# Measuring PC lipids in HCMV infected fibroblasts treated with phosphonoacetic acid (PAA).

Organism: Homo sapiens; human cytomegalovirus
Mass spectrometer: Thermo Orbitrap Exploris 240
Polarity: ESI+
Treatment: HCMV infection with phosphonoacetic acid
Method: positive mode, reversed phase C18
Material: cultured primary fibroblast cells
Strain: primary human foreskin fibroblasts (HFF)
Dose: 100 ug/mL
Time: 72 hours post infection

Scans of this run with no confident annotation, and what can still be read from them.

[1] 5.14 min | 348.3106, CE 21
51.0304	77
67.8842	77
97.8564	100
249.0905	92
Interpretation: Ion formula C19H42NO4+; adduct and structure open. Another ion of the same compound would help confirm this.

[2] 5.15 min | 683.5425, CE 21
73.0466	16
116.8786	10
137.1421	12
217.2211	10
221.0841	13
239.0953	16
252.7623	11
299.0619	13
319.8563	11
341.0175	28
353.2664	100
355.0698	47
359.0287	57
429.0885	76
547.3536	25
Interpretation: Likely siloxane background ion. Estimated probability 0.95.

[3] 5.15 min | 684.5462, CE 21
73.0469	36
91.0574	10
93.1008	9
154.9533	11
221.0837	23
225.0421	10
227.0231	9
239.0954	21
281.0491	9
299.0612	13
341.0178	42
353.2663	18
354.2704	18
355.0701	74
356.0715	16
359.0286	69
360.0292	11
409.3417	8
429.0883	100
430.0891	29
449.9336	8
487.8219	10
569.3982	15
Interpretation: Likely siloxane background ion. Estimated probability 0.95.

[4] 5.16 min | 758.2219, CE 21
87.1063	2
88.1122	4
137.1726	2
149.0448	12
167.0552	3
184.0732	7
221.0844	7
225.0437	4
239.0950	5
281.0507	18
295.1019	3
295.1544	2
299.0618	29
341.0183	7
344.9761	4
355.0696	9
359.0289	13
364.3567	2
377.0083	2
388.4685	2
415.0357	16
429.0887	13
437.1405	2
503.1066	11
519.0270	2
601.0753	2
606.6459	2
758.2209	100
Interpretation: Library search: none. Formula: undetermined.

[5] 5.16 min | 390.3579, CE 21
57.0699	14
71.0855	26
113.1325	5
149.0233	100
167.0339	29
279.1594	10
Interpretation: Ion formula C22H48NO4+; adduct and structure open.

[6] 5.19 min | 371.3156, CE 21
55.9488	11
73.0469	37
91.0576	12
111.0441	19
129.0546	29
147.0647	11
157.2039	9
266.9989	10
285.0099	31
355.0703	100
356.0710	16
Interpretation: Likely siloxane background ion. Estimated probability 0.95. The spectrum may be mixed.

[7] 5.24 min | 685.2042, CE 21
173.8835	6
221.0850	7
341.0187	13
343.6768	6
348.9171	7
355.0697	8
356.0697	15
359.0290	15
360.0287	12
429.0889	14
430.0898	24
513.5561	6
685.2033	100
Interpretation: Likely siloxane background ion. Estimated probability 0.95. The spectrum may be mixed.

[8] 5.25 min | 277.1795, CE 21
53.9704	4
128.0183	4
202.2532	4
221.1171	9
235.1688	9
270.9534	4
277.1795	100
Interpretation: Tentative composition C17H25O3+. Estimated probability 0.71.
Peaks: 277.1795 C17H25O3+ precursor; 235.1688 C15H23O2+ loss of C2H2O; 221.1171 C13H17O3+ loss of C4H8

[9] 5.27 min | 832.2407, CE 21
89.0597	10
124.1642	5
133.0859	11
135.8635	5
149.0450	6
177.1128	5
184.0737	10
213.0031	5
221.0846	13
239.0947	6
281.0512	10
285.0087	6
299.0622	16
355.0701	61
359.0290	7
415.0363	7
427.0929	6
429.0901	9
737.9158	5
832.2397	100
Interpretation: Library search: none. Formula: undetermined.

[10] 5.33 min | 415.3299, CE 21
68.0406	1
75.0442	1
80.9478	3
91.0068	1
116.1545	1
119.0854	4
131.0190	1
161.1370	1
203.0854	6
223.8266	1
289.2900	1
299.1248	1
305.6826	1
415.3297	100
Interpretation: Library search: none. Formula: undetermined.

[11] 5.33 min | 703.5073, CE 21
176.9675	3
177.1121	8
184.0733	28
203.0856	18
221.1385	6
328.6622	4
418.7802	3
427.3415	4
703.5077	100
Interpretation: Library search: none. Candidate ion formulas, none certain: C42H72O6P+, score 0.08.

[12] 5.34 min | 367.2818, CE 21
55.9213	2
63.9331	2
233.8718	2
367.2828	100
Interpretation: Ion formula C20H40NaO4+; adduct and structure open. Another ion of the same compound would help confirm this.

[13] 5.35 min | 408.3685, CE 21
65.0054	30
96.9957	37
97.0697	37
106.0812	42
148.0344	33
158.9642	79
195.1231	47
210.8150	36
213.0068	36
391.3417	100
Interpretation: Tentative composition C22H50NO5+. A better scan would help confirm this. Much of the strong signal is not assigned to this ion.

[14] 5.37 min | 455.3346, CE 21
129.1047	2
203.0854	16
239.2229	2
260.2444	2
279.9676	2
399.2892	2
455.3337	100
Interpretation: Tentative composition C24H48NaO6+. Another ion of the same compound would help confirm this.

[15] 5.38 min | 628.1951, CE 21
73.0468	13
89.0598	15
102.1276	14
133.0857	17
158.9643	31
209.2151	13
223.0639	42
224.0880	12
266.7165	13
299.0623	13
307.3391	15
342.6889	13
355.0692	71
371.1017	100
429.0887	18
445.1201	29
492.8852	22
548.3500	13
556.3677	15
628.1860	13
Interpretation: Likely siloxane background ion. Estimated probability 0.95.

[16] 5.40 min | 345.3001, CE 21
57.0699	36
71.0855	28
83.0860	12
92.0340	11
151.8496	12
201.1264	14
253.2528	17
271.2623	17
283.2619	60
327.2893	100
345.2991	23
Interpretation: Probably MG 17:0, C20H40O4, as [M+H]+. Estimated probability 0.84.
Peaks: 345.2991 C20H41O4+ precursor; 327.2893 C20H39O3+ loss of H2O; 271.2623 C17H35O2+ loss of C3H6O2; 253.2528 C17H33O+ loss of C3H8O3; 83.0860 C6H11+; 71.0855 C5H11+; 57.0699 C4H9+
